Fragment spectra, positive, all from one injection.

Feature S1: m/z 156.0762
[98.0478,999]
[139.0741,950] = C6H9N3O+•
[110.0715,817] = C5H8N3+ (CH2O2 lost)
[114.1025,776]
[156.0768,692] = precursor
[69.0453,575] = C3H5N2+ (C3H5NO2 lost)
[138.1024,548]
[97.0763,460] = C5H9N2+ (CHNO2 lost)
[112.0872,370] = C5H10N3+ (CO2 lost)
[111.0918,356]
[109.0762,316]
[58.0658,314] = C3H8N+ (C3H2N2O2 lost)
[114.0914,282]
[70.0657,273] = C4H8N+ (C2H2N2O2 lost)
[72.0813,268] = C4H10N+ (C2N2O2 lost)
[114.0662,233] = C4H8N3O+ (C2H2O lost)
[85.0764,221] = C4H9N2+ (C2HNO2 lost)
[98.0967,197]
[97.0653,164]
[59.0610,142] = C2H7N2+ (C4H3NO2 lost)
[98.0715,141] = C4H8N3+ (C2H2O2 lost)
[83.0608,132] = C4H7N2+ (C2H3NO2 lost)
Annotation: [M+H]+ of C6H9N3O2; best candidate, uncertain: histidine, NC(Cc1c[nH]cn1)C(=O)O. RT = 669 s.
Candidates for C6H9N3O2 [M+H]+, with the chance of each: histidine, NC(Cc1c[nH]cn1)C(=O)O, p=57% | other, p=43%

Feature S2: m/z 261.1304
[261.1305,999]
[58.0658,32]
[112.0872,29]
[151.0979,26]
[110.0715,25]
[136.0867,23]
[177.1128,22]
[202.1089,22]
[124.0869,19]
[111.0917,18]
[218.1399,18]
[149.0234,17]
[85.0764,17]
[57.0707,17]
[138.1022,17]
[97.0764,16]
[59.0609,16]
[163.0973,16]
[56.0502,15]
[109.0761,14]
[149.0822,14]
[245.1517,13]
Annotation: Small ions: 151.0979 C7H11N4+, 138.1022 C7H12N3+, 136.0867 C7H10N3+, 124.0869 C6H10N3+, 111.0917 C6H11N2+, 109.0761 C6H9N2+, 59.0609 C2H7N2+, 58.0658 C3H8N+, 57.0707 C4H9+, 56.0502 C3H6N+. Ranked ion formulas (unconfirmed): C8H17N6O4+ (score 0.20, explains 80%). RT = 673 s

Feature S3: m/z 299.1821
[299.1826,999] = precursor
[89.0600,77] = C4H9O2+
[87.0444,70] = C4H7O2+
[184.8888,69]
[253.1769,57] = C13H26NaO3+ (CH2O2 lost)
[283.1748,51]
[162.0136,45]
[133.0857,42] = C6H13O3+
[177.1129,29] = C8H17O4+
[162.9977,29]
[257.1525,29]
[197.1146,29] = C9H18NaO3+
[175.0968,22] = C8H15O4+
[282.2790,18]
[136.0868,18]
[57.0706,16] = C4H9+
[110.0715,14]
[189.1131,13] = C9H17O4+
[151.0972,13] = C6H15O4+
[231.0605,13]
[255.1349,12]
[90.9769,12]
Annotation: Tentative composition C14H28NaO5+. A better scan would help confirm this. RT = 719 s

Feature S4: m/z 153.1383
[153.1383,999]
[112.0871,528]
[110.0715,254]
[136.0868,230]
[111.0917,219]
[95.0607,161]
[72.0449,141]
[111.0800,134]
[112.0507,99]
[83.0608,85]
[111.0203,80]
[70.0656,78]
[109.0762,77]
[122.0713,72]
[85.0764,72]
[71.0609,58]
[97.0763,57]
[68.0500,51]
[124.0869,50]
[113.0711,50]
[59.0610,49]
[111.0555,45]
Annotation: The ion is C9H17N2+. RT = 715 s

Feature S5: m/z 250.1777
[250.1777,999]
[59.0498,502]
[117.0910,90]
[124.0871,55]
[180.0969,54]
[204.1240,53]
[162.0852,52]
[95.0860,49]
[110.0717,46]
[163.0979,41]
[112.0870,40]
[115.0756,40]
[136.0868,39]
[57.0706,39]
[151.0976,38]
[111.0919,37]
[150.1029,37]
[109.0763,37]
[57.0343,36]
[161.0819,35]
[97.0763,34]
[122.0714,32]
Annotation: Small ions: 163.0979 C8H11N4+, 117.0910 C6H13O2+, 115.0756 C6H11O2+, 95.0860 C7H11+, 59.0498 C3H7O+, 57.0706 C4H9+, 57.0343 C3H5O+. RT = 668 s

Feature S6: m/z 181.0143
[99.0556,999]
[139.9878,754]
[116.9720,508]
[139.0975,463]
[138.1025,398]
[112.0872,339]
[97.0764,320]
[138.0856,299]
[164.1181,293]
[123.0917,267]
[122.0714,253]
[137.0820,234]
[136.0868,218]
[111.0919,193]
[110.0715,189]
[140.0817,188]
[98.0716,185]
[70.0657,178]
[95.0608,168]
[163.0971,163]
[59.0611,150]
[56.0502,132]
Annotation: Unknown. RT = 660 s

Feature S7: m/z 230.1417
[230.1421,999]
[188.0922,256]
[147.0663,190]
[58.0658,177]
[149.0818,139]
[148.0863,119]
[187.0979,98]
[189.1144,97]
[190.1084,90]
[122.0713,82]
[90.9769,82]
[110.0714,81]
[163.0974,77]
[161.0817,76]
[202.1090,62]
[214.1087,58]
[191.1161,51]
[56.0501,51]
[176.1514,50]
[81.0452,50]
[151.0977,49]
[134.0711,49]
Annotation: Small ions: 134.0711 C7H8N3+, 122.0713 C6H8N3+, 110.0714 C5H8N3+, 81.0452 C4H5N2+, 58.0658 C3H8N+, 56.0501 C3H6N+. RT = 717 s

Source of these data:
Instrument: Q Exactive
Preparation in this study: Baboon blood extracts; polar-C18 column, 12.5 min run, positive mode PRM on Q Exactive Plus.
Sample: run type: standard; method: polar-C18, positive PRM, Q Exactive Plus
Data set: Massive UTEP BB Pos PRM 04192019
MassIVE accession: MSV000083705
